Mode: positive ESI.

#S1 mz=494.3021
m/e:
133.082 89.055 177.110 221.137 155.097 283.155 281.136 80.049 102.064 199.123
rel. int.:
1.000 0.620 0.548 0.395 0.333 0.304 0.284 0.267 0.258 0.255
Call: Fragments with one fitting formula: 80.049 C5H6N+. Eluted at 2.9 min.

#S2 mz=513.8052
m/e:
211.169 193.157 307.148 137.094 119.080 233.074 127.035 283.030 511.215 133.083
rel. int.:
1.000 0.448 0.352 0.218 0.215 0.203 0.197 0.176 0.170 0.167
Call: Fragments with one fitting formula: 119.080 C4H11N2O2+. Eluted at 2.9 min.

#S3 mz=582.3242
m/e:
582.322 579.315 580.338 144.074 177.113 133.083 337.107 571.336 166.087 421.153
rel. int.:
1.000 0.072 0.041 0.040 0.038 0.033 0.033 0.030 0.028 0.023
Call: Fragments with one fitting formula: 144.074 C5H10N3O2+. Eluted at 3.0 min.

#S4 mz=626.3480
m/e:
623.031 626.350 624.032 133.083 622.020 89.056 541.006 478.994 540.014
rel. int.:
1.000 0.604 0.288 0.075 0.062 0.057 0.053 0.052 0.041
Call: Ion formula probably C32H52NO11+. A better scan would help confirm this. Some main peaks are unassigned, so the spectrum may be mixed. Eluted at 3.0 min.

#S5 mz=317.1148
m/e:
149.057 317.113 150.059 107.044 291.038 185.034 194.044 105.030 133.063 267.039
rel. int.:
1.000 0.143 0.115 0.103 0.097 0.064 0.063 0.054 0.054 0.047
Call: Likely formula C19H18O3 ([M+Na]+, ion C19H18NaO3+). Another ion of the same compound would help confirm this. Eluted at 3.0 min.
Fragment ions: m/z 105.030 C5H6NaO+; m/z 149.057 C7H10NaO2+; m/z 317.113 precursor

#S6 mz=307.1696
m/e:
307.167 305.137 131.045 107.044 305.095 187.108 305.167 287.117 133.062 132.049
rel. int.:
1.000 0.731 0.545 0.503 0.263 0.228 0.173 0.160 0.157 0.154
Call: Composition C21H23O2+; not identified further. A better scan would help confirm this. Some main peaks are unassigned, so the spectrum may be mixed. Eluted at 3.0 min.

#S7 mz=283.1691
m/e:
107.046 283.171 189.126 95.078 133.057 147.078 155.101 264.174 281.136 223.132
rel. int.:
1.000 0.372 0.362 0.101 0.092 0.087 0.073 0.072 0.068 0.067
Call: Ion formula probably C19H23O2+. A better scan would help confirm this. Some main peaks are unassigned, so the spectrum may be mixed. Eluted at 3.0 min.

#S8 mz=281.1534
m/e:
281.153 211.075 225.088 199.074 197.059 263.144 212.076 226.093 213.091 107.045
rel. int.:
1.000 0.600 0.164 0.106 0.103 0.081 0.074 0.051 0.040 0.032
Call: Ion formula probably C19H21O2+. Eluted at 3.1 min.
Fragment ions: m/z 197.059 C13H9O2+ (C6H12 lost); m/z 199.074 C13H11O2+ (C6H10 lost); m/z 211.075 C14H11O2+ (C5H10 lost); m/z 213.091 C14H13O2+ (C5H8 lost); m/z 225.088 C15H13O2+ (C4H8 lost); m/z 263.144 C19H19O+ (H2O lost); m/z 281.153 precursor
Candidates for C19H20O2 [M+H]+, with the chance of each: 4-O-Methylhonokiol, C=CCc1ccc(O)c(-c2ccc(OC)c(CC=C)c2)c1, p=0.11; 4-(4-methoxy-2-prop-2-enylphenyl)-2-prop-2-enylphenol, C=CCc1cc(-c2ccc(OC)cc2CC=C)ccc1O, p=0.06; none of these, p=0.83

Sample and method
Species: Homo sapiens
Acquired on: maXis
Clinical group: healthy
Material: skin
Dataset: DrugMetabolism
Keywords: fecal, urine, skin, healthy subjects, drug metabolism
